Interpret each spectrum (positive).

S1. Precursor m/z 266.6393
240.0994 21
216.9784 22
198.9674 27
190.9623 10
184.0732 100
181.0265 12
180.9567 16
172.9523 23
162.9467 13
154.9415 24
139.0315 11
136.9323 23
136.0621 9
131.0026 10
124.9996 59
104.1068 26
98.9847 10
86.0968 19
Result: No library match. No confident formula. Elutes at 390 s.

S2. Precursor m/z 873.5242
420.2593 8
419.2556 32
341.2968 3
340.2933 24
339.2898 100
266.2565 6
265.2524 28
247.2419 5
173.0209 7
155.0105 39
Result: Best ion formula, uncertain: C42H83O14P2+. This ion alone may not settle the call. (p = 0.61). Elutes at 455 s.
Peak formulas, by exact mass: 155.0105: C3H8O5P+ | 173.0209: C3H10O6P+ | 247.2419: C18H31+ | 265.2524: C18H33O+ | 339.2898: C21H39O3+ | 419.2556: C21H40O6P+

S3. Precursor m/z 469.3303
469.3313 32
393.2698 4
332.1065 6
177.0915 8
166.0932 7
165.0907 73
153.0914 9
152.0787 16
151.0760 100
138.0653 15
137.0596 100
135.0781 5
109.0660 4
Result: [M+H]+ of C30H44O4; a weak lead is COc1cc(O)cc(CCCCCCCC=CCCCCCCCc2cc(O)cc(OC)c2)c1 or something close to it. Class: Phenols. (p = 0.51). Elutes at 533 s.
Chance of each structure for C30H44O4 [M+H]+: COc1cc(O)cc(CCCCCCCC=CCCCCCCCc2cc(O)cc(OC)c2)c1, p=34% | Cc1c(O)cc(CCCCCCCC=CCCCCCCCc2cc(O)c(C)c(O)c2)cc1O, p=7% | COc1cc(O)cc(CCCCCCCC=CCCCCCCCc2cc(O)c(C)c(O)c2)c1, p=5% | other, p=54%
Peak formulas, by exact mass: 137.0596: C8H9O2+ | 151.0760: C9H11O2+ | 153.0914: C9H13O2+ | 165.0907: C10H13O2+ | 177.0915: C11H13O2+ | 469.3313: precursor

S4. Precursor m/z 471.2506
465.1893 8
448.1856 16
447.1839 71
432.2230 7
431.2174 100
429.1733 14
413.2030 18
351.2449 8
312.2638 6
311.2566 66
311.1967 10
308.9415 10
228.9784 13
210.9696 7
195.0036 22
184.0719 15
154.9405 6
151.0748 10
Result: Best ion formula, uncertain: C24H40O7P+. This ion alone may not settle the call. (p = 0.62). Elutes at 394 s.
Peak formulas, by exact mass: 151.0748: C9H11O2+ | 311.1967: C14H32O5P+ | 311.2566: C19H35O3+ | 431.2174: C21H36O7P+

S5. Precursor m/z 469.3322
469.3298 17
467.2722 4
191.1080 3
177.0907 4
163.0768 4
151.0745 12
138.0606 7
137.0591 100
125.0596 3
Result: A weak lead: FA 18:2 amide of tryptophan, C29H42N2O3, [M+H]+. The selected precursor is its M+2 isotope peak. (p = 0.51). Elutes at 497 s.

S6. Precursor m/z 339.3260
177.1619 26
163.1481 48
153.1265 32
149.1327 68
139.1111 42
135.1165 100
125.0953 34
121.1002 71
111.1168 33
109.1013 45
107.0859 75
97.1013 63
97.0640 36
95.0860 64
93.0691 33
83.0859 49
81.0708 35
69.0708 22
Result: C22H43O2+; most likely C22H42O2 as [M+H]+. No structure assigned. (p = 0.74). Elutes at 563 s.
Peak formulas, by exact mass: 69.0708: C5H9+ | 81.0708: C6H9+ | 83.0859: C6H11+ | 93.0691: C7H9+ | 95.0860: C7H11+ | 97.0640: C6H9O+ | 97.1013: C7H13+ | 107.0859: C8H11+ | 109.1013: C8H13+ | 111.1168: C8H15+ | 121.1002: C9H13+ | 125.0953: C8H13O+ | 135.1165: C10H15+ | 139.1111: C9H15O+ | 149.1327: C11H17+ | 153.1265: C10H17O+ | 163.1481: C12H19+

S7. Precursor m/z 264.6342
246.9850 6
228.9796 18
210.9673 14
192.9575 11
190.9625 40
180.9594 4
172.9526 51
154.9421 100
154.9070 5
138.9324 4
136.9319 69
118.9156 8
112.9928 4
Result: Likely inorganic or metal-containing ion. (p = 0.80). Elutes at 419 s.

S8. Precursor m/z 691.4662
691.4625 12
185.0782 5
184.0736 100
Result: Best ion formula, uncertain: C35H68N2O9P+. This ion alone may not settle the call. (p = 0.85). Elutes at 474 s.
Peak formulas, by exact mass: 184.0736: C5H15NO4P+ | 691.4625: precursor

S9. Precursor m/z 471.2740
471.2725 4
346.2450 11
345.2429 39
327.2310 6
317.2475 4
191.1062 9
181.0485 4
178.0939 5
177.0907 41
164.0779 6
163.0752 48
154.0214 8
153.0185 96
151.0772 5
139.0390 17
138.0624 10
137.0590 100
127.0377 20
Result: C28H39O6+; most likely C28H38O6 as [M+H]+. No structure assigned. (p = 0.90). Elutes at 470 s.
Peak formulas, by exact mass: 137.0590: C8H9O2+ | 139.0390: C7H7O3+ | 153.0185: C7H5O4+ | 163.0752: C10H11O2+ | 177.0907: C11H13O2+ | 191.1062: C12H15O2+ | 317.2475: C21H33O2+ | 327.2310: C22H31O2+ | 345.2429: C22H33O3+ | 471.2725: precursor

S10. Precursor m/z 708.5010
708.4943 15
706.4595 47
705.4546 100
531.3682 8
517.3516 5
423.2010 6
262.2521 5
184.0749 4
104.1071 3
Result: Composition C38H71NNaO9+; not identified further. This ion alone may not settle the call. Some main peaks are unassigned, so the spectrum may be mixed. Elutes at 569 s.

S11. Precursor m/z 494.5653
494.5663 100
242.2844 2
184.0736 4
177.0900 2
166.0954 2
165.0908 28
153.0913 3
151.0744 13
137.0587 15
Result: Best ion formula, uncertain: C34H72N+. This scan alone may not settle the call. Elutes at 559 s.

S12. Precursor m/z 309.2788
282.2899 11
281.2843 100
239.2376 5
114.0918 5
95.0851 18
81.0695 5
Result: Best ion formula, uncertain: C20H37O2+. (p = 0.86). Elutes at 539 s.
Peak formulas, by exact mass: 81.0695: C6H9+ | 95.0851: C7H11+ | 239.2376: C16H31O+ | 281.2843: C19H37O+

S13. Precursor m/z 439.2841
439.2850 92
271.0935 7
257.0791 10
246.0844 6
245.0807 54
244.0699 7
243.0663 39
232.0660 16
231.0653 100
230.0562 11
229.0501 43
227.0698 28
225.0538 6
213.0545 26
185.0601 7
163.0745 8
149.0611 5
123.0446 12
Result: C28H39O4+; most likely C28H38O4 as [M+H]+. No structure assigned. (p = 0.89). Elutes at 441 s.
Chance of each structure for C28H38O4 [M+H]+: Oc1cc(O)c2c(c1)CCCCCCCCCC=CCCCCCc1cc(O)c-2c(O)c1 (in silico), p=8% | Oc1cc2cc(c1)Oc1c(O)cc(O)cc1CCCCCC=CCCCCCCCCC2 (in silico), p=5% | other, p=87%
Peak formulas, by exact mass: 123.0446: C7H7O2+ | 163.0745: C10H11O2+ | 185.0601: C12H9O2+ | 213.0545: C13H9O3+ | 225.0538: C14H9O3+ | 227.0698: C14H11O3+ | 229.0501: C13H9O4+ | 231.0653: C13H11O4+ | 245.0807: C14H13O4+ | 439.2850: precursor

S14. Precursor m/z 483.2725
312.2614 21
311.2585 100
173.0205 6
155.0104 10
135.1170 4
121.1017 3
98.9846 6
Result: A weak lead: LPG 16:1, C22H43O9P, [M+H]+. (p = 0.52). Elutes at 399 s.
Peak formulas, by exact mass: 98.9846: H4O4P+ | 135.1170: C10H15+ | 155.0104: C3H8O5P+ | 173.0205: C3H10O6P+ | 311.2585: C19H35O3+

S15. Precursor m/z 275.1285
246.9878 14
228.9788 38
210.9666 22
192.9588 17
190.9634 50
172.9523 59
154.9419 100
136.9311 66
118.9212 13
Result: Best ion formula, uncertain: C16H19O4+. This scan alone may not settle the call. Some main peaks are unassigned, so the spectrum may be mixed. Elutes at 437 s.

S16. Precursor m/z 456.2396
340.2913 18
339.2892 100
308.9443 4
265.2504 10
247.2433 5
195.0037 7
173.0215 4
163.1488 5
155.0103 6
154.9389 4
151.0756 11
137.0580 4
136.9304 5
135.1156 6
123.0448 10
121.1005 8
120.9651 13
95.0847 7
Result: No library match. No confident formula. By mass alone: 151.0756 C9H11O2+, 121.1005 C9H13+. Elutes at 450 s.

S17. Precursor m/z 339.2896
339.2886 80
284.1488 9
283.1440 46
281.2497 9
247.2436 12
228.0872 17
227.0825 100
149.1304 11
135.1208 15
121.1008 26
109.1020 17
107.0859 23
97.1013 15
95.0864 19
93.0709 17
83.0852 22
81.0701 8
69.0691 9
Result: Composition C21H39O3+; not identified further. Possibly formed in the source. Elutes at 449 s.

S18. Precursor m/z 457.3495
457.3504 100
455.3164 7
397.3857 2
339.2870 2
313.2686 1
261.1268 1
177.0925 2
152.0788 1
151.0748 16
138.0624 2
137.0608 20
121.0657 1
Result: Best ion formula, uncertain: C24H50NaO6+. This ion alone may not settle the call. Elutes at 514 s.

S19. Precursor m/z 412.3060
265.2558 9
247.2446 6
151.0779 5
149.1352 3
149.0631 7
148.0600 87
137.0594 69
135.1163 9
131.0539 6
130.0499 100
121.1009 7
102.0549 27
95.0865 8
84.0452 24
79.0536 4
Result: A weak lead: FA 18:1 amide of glutamic acid, C23H41NO5, [M+H]+. (p = 0.52). Elutes at 472 s.
Peak formulas, by exact mass: 84.0452: C4H6NO+ | 102.0549: C4H8NO2+ | 121.1009: C9H13+ | 130.0499: C5H8NO3+ | 135.1163: C10H15+ | 137.0594: C8H9O2+ | 148.0600: C5H10NO4+

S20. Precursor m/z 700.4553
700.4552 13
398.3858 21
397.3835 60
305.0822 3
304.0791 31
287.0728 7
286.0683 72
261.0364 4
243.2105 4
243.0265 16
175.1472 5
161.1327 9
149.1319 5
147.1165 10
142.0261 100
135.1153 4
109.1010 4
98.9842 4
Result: C37H67NO9P+; most likely C37H66NO9P as [M+H]+. No structure assigned. (p = 0.86). Elutes at 517 s.
Chance of each structure for C37H66NO9P [M+H]+: CCC(CCC(C)C1CCC2C3CC=C4CC(OC5OC(COP(=O)(O)OCCN)C(O)C(O)C5O)CCC4(C)C3CCC12C)C(C)C (in silico), p=23% | other, p=77%
Peak formulas, by exact mass: 142.0261: C2H9NO4P+ | 147.1165: C11H15+ | 149.1319: C11H17+ | 161.1327: C12H17+ | 175.1472: C13H19+ | 243.0265: C6H12O8P+ | 261.0364: C6H14O9P+ | 286.0683: C8H17NO8P+ | 304.0791: C8H19NO9P+ | 397.3835: C29H49+ | 700.4552: precursor

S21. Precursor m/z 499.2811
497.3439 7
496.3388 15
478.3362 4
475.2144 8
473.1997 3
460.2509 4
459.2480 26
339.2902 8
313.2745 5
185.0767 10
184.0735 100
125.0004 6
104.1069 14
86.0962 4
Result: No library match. Tentative formulas, best first: C28H39N2O6+, score 0.25. By mass alone: 104.1069 C5H14NO+. Elutes at 430 s.

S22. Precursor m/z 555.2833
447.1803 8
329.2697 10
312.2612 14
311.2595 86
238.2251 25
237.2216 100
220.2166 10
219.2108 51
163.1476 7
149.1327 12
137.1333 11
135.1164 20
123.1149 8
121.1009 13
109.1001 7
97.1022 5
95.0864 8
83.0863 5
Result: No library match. No confident formula. By mass alone: 163.1476 C12H19+, 149.1327 C11H17+, 135.1164 C10H15+, 121.1009 C9H13+. Elutes at 393 s.

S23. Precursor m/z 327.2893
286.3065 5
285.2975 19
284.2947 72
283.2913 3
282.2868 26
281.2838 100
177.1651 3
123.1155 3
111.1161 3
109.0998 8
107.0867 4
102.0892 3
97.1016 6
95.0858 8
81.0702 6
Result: Best ion formula, uncertain: C20H39O3+. Some main peaks are unassigned, so the spectrum may be mixed. Elutes at 541 s.

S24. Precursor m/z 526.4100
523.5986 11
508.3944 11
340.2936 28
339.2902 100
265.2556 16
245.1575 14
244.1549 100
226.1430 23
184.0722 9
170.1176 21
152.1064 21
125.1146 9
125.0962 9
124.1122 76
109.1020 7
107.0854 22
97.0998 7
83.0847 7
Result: C30H56NO6+; most likely C30H55NO6 as [M+H]+. No structure assigned. (p = 0.85). Elutes at 560 s.
Peak formulas, by exact mass: 83.0847: C6H11+ | 107.0854: C8H11+ | 109.1020: C8H13+ | 124.1122: C8H14N+ | 125.0962: C8H13O+ | 152.1064: C9H14NO+ | 170.1176: C9H16NO2+ | 226.1430: C12H20NO3+ | 244.1549: C12H22NO4+ | 339.2902: C21H39O3+

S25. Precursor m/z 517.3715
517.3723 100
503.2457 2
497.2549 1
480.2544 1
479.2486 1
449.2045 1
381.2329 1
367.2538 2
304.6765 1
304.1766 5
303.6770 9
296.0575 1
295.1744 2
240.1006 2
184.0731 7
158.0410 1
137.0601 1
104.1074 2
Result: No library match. No confident formula. By mass alone: 137.0601 C8H9O2+, 104.1074 C5H14NO+. Commonly read as 104.1074 (choline), though other structures fit. Elutes at 466 s.

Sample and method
Source given for the study: food metagenome
Instrument: maXis
Preparation in this study: Ethanol extraction of food and beverage samples; C18 reversed-phase UHPLC; Bruker maXis Impact Q-TOF; positive polarity LC-MS/MS with ramped collision energies.
Method: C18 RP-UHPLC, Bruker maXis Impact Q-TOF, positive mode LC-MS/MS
Material: food and beverage
Extract: ethanol
Data set: Global Foodomics dataset 3500
